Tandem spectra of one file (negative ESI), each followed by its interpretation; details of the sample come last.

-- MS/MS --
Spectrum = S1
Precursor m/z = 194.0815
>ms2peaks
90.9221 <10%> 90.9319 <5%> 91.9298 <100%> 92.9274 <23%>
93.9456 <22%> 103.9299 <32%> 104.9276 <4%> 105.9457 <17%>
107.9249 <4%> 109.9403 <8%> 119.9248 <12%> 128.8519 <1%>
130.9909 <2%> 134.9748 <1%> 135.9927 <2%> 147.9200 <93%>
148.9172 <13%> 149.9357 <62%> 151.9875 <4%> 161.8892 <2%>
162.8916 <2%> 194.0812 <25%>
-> Likely inorganic or metal-containing ion. The spectrum may be mixed. Retention 14.7 min. CE 21.5.

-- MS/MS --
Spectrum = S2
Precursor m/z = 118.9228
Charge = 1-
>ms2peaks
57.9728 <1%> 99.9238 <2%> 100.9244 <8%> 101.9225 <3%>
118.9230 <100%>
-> Likely inorganic or metal-containing ion. The spectrum may be mixed. Retention 14.7 min. CE 21.5.

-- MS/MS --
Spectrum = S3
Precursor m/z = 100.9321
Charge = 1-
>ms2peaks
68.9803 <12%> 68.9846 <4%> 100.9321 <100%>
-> Likely inorganic or metal-containing ion. This scan alone may not settle the call. Retention 14.8 min. CE 21.5.

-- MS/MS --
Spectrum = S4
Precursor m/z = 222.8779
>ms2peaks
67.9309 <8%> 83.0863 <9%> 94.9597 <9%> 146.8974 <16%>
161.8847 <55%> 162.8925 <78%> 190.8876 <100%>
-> Likely inorganic or metal-containing ion. Retention 14.8 min. CE 21.5.

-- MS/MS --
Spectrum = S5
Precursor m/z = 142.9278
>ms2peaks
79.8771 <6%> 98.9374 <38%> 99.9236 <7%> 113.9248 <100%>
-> Likely inorganic or metal-containing ion. Retention 14.8 min. CE 21.5.

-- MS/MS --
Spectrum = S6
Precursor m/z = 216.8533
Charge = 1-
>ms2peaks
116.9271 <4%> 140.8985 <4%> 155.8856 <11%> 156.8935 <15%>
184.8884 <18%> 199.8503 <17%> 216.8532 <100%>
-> Likely inorganic or metal-containing ion. Retention 14.8 min. CE 21.5.

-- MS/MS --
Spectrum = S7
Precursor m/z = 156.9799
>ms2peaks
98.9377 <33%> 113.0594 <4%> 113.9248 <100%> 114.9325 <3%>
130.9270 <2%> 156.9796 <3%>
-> Likely inorganic or metal-containing ion. Retention 14.8 min. CE 21.5.

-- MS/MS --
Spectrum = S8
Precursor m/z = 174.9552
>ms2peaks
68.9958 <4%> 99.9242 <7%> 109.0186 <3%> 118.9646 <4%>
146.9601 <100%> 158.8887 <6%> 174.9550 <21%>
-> Likely inorganic or metal-containing ion. This scan alone may not settle the call. Retention 14.8 min. CE 21.5.

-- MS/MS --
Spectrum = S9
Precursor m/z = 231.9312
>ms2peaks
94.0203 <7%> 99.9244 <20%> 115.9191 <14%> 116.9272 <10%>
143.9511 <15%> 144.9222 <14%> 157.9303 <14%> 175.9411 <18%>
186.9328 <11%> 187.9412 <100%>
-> Likely inorganic or metal-containing ion. Retention 14.9 min. CE 21.5.

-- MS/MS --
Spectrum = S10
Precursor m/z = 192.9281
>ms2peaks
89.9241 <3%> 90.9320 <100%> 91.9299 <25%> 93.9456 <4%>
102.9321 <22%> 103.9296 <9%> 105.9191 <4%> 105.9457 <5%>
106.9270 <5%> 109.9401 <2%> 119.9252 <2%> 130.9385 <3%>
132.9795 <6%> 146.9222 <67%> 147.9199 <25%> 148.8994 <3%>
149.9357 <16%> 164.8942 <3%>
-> Likely inorganic or metal-containing ion. Retention 14.9 min. CE 21.5.

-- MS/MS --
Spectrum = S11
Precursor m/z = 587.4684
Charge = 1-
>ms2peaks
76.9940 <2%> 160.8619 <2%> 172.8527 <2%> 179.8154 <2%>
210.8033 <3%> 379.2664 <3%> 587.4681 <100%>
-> Tentative composition C37H63O5-. This scan alone may not settle the call. Retention 14.9 min. CE 21.5.

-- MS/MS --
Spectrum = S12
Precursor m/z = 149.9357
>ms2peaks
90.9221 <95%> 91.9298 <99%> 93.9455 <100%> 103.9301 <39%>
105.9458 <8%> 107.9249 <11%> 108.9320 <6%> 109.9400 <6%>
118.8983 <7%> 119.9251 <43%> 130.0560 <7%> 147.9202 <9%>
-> Likely inorganic or metal-containing ion. Retention 14.9 min. CE 21.5.

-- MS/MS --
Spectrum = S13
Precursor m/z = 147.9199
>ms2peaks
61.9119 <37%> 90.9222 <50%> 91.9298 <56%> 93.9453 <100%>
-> Likely inorganic or metal-containing ion. Retention 15.0 min. CE 21.5.

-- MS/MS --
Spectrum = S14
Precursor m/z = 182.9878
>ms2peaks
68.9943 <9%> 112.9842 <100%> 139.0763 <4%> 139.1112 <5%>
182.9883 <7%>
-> Likely inorganic or metal-containing ion. This scan alone may not settle the call. Retention 15.0 min. CE 21.5.

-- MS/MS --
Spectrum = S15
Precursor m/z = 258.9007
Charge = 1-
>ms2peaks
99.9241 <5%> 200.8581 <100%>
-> Likely inorganic or metal-containing ion. This scan alone may not settle the call. Retention 15.0 min. CE 21.5.

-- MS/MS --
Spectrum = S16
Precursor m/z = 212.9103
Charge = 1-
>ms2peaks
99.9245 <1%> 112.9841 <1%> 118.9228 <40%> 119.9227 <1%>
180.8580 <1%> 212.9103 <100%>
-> Likely inorganic or metal-containing ion. Retention 15.0 min. CE 21.5.

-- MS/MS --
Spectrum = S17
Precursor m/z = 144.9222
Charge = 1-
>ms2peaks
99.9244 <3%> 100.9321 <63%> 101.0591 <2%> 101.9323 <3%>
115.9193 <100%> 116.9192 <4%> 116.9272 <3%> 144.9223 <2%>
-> Likely inorganic or metal-containing ion. Retention 15.0 min. CE 21.5.

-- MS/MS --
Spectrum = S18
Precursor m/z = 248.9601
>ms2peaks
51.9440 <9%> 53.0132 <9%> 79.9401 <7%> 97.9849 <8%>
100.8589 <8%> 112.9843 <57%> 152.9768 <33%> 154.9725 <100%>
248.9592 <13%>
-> Likely inorganic or metal-containing ion. Retention 15.0 min. CE 21.5.

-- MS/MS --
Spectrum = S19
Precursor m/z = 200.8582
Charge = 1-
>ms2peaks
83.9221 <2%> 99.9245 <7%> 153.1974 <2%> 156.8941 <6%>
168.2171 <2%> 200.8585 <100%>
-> Likely inorganic or metal-containing ion. Retention 15.0 min. CE 21.5.

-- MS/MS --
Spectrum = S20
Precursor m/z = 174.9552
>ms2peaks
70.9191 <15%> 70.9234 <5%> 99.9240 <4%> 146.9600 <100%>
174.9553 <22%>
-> Likely inorganic or metal-containing ion. This scan alone may not settle the call. Retention 15.0 min. CE 21.5.

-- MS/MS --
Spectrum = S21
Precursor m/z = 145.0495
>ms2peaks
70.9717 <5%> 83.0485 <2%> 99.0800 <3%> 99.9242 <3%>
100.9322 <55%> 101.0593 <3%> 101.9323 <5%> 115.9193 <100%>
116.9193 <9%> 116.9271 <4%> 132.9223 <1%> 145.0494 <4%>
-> Likely inorganic or metal-containing ion. The spectrum may be mixed. Retention 15.0 min. CE 21.5.

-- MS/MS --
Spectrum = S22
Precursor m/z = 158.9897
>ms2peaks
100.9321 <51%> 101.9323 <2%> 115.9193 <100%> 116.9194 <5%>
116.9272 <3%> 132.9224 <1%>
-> Likely inorganic or metal-containing ion. The spectrum may be mixed. Retention 15.0 min. CE 21.5.

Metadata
Sample origin: Solanum lycopersicum
Mass spectrometer: Thermo Q Exactive Plus Orbitrap
Preparation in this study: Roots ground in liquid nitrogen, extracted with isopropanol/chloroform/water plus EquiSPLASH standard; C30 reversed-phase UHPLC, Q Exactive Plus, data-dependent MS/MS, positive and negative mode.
This injection: treatment: control (no waterlogging); method: C30 reversed phase, negative mode; strain: Moneymaker; material: roots; extract: isopropanol/chloroform/methanol lipid extraction
Title: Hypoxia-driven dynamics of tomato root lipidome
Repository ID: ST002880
